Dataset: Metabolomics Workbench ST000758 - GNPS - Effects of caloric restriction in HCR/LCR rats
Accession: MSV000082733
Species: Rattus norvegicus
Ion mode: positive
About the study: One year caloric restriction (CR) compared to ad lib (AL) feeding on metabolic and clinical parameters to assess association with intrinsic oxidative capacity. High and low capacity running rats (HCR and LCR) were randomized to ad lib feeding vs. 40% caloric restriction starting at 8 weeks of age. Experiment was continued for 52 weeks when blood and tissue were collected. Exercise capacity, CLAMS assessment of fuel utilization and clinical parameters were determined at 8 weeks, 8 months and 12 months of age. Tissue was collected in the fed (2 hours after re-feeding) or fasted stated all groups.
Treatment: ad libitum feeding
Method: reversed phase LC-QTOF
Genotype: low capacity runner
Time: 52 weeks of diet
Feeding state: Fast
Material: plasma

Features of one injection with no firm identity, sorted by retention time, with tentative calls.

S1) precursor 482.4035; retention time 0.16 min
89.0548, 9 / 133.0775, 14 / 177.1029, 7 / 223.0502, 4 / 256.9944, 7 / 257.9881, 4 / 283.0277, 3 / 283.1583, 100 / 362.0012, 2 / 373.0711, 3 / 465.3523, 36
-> The ion is C25H56NO7+. This scan alone may not settle the call.

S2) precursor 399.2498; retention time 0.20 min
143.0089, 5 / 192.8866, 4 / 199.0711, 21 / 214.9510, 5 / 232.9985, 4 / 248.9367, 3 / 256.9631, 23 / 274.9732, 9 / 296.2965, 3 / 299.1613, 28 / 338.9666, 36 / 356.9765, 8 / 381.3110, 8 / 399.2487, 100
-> Ion formula probably C18H40O7P+. This scan alone may not settle the call.

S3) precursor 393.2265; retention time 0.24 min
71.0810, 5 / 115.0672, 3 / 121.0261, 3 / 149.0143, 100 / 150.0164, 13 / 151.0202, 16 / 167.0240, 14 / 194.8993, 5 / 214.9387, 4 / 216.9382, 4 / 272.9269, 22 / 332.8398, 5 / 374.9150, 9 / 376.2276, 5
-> Ion formula probably C22H33O6+. This scan alone may not settle the call. Much of the strong signal is not assigned to this ion.

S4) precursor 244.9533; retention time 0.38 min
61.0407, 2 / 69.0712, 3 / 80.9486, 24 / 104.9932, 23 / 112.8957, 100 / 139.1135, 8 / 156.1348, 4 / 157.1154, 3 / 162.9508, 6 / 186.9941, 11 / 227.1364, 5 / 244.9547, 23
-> Likely inorganic or metal-containing ion. Estimated probability 0.80.

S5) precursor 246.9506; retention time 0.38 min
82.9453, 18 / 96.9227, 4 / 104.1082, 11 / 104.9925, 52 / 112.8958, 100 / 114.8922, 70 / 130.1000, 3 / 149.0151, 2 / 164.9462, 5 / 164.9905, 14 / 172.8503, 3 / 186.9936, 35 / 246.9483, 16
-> Likely inorganic or metal-containing ion. Estimated probability 0.80.

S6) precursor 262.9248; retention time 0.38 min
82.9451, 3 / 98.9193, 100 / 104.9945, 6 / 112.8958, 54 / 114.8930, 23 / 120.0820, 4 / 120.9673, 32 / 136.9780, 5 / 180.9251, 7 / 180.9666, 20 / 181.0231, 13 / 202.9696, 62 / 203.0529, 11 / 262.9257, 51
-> Likely inorganic or metal-containing ion. Estimated probability 0.80.

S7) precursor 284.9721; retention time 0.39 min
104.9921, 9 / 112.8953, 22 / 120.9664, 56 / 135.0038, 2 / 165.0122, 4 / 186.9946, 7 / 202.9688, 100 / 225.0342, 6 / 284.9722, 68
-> Likely inorganic or metal-containing ion. Estimated probability 0.80.

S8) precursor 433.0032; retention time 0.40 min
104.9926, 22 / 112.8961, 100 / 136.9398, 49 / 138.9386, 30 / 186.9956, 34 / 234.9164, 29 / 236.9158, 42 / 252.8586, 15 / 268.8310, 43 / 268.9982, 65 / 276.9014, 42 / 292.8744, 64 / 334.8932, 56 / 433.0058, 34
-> Likely inorganic or metal-containing ion. Estimated probability 0.80.

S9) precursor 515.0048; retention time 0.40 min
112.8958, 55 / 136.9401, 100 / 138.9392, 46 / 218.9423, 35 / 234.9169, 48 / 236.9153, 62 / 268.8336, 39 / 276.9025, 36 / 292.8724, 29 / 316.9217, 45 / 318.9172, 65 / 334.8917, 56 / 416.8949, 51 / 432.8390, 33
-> Likely inorganic or metal-containing ion. Estimated probability 0.80.

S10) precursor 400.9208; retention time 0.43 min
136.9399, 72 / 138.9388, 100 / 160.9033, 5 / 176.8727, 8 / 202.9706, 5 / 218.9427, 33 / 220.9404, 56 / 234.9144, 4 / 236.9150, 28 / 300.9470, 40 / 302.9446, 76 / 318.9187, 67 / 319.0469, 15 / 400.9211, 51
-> Likely inorganic or metal-containing ion. Estimated probability 0.80.

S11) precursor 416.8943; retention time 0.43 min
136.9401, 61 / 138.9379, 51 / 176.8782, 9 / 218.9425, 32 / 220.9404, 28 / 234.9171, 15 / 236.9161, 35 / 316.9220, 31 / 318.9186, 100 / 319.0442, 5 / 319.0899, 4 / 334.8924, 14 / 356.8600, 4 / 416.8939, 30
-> Likely inorganic or metal-containing ion. Estimated probability 0.80.

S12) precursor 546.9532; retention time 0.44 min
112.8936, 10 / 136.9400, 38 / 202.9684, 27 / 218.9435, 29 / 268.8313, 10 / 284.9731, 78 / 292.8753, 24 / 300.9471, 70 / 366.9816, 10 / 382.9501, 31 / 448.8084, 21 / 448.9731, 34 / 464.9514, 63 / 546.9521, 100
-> Likely inorganic or metal-containing ion. Estimated probability 0.80.

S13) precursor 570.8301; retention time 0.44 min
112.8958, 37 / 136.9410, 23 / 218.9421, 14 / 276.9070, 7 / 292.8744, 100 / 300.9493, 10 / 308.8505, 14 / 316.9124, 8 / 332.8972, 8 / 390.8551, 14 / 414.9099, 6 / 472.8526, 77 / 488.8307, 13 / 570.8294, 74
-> Likely inorganic or metal-containing ion. Estimated probability 0.80.

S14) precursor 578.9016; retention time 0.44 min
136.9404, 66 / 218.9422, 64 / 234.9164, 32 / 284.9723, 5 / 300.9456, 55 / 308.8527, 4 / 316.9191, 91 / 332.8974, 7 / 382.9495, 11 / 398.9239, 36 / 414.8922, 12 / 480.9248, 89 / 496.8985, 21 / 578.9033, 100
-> Likely inorganic or metal-containing ion. Estimated probability 0.80.

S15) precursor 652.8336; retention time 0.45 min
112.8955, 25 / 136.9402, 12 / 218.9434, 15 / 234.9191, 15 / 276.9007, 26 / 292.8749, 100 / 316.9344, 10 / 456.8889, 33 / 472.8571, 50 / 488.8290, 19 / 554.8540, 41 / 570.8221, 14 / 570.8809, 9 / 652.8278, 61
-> Likely inorganic or metal-containing ion. Estimated probability 0.80.

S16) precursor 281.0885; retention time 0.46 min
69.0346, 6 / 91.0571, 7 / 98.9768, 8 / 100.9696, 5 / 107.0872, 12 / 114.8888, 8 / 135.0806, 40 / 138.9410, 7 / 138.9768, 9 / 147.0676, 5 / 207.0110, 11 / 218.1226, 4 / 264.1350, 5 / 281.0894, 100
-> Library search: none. No formula scored well. Fragments with one fitting formula: 69.0346 C4H5O+.

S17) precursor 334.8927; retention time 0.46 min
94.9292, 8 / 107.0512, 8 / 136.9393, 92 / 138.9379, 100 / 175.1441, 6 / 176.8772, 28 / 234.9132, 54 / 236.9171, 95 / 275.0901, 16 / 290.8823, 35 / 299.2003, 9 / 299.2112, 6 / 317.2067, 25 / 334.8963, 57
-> Likely inorganic or metal-containing ion. Estimated probability 0.80.

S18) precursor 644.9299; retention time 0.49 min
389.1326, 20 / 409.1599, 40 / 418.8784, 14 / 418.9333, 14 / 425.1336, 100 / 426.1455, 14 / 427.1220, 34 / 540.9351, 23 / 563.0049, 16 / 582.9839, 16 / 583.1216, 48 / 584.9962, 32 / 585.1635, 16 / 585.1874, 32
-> Likely inorganic or metal-containing ion. This scan alone may not settle the call. Estimated probability 0.69.

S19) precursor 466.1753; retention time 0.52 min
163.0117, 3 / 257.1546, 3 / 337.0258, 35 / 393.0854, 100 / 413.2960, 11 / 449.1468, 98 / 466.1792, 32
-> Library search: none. Ranked ion formulas (unconfirmed): C24H28F3NO3P+ (score 0.17, explains 90%); C25H28ClF3NO2+ (score 0.17, explains 90%).

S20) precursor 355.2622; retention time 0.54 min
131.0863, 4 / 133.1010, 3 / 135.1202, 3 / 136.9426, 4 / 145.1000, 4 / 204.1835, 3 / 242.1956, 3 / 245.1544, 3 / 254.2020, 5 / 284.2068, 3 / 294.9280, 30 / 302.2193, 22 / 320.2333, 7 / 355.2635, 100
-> Ion formula probably C24H35O2+.

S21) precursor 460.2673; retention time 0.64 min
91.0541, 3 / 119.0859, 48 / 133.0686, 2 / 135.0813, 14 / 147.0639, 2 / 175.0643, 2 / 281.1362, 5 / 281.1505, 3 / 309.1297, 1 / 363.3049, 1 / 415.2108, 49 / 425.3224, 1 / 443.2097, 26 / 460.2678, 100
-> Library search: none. No formula scored well. Losses from the precursor: C2H7N to 415.2108. Fragments with one fitting formula: 135.0813 C9H11O+, 119.0859 C9H11+, 91.0541 C7H7+.

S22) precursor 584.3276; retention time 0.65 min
86.0952, 2 / 104.1066, 6 (C5H14NO+) / 170.0919, 8 (C7H12N3O2+) / 184.0727, 25 (C7H10N3O3+) / 437.1961, 4 / 438.1917, 6 / 548.3066, 7 (C27H42N5O7+ (2 H2O lost)) / 566.3231, 100 (C27H44N5O8+ (H2O lost)) / 584.3329, 63 (C27H46N5O9+ precursor)
-> Ion formula probably C27H46N5O9+. This spectrum alone may not be enough to confirm it. Estimated probability 0.73.

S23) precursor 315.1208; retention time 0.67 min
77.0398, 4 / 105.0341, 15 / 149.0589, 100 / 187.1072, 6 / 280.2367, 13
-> The ion is C18H19O5+. This scan alone may not settle the call.

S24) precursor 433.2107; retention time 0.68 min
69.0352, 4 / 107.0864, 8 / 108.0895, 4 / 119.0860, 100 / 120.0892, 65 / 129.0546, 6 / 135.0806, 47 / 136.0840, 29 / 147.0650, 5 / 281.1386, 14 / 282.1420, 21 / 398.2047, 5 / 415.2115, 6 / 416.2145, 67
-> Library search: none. No formula scored well. Fragments with one fitting formula: 119.0860 C9H11+, 107.0864 C8H11+.

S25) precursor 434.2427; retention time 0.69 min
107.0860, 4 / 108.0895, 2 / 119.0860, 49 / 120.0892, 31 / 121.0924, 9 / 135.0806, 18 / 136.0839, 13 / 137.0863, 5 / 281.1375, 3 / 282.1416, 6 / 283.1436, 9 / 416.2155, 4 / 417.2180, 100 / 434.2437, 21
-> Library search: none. Ranked ion formulas (unconfirmed): C26H32N3O3+ (score 0.84, explains 76%). The first would be C26H31N3O3 as [M+H]+. Assuming C26H32N3O3+: fragments: 417.2180 C26H29N2O3+, 283.1436 C17H19N2O2+, 135.0806 C9H11O+, 119.0860 C9H11+. Losses from the precursor: NH3 to 417.2180.

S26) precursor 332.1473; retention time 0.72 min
105.0329, 13 (C7H5O+ benzoyl) / 149.0590, 100 (C9H9O2+ from *CCOC(=O)c1ccccc1) / 315.1223, 12 (C18H19O5+ (NH3 lost)) / 332.1487, 4 (C18H22NO5+ precursor)
-> [M+NH4]+ of C18H18O5, probably Diethylene glycol dibenzoate, O=C(OCCOCCOC(=O)c1ccccc1)c1ccccc1. Class: Benzene and substituted derivatives. Estimated probability 0.87.
Ranked candidates for C18H18O5 [M+NH4]+: Diethylene glycol dibenzoate, O=C(OCCOCCOC(=O)c1ccccc1)c1ccccc1, p=87% | other, p=13%

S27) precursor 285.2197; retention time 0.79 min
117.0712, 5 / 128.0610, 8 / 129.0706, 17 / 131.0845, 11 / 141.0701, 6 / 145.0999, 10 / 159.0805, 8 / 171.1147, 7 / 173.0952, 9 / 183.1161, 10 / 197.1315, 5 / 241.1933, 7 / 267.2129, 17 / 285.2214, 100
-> Ion formula probably C20H29O+. This scan alone may not settle the call.

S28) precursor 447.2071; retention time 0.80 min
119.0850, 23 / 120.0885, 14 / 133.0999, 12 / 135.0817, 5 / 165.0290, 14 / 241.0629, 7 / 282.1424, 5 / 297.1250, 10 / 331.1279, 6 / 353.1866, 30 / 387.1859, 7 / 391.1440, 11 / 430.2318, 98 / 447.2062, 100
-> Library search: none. No formula scored well. Losses from the precursor: C4H8 to 391.1440. Fragments with one fitting formula: 119.0850 C9H11+.

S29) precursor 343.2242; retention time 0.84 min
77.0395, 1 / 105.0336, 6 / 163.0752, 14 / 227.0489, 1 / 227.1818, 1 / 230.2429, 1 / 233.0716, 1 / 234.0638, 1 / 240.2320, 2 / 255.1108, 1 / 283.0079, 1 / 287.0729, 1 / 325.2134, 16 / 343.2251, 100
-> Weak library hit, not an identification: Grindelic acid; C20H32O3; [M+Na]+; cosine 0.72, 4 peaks. Ranked ion formulas (unconfirmed): C17H31N2O5+ (score 0.49, explains 66%); C20H32NaO3+ (score 0.11, explains 55%). Losses from the precursor: H2O to 325.2134.
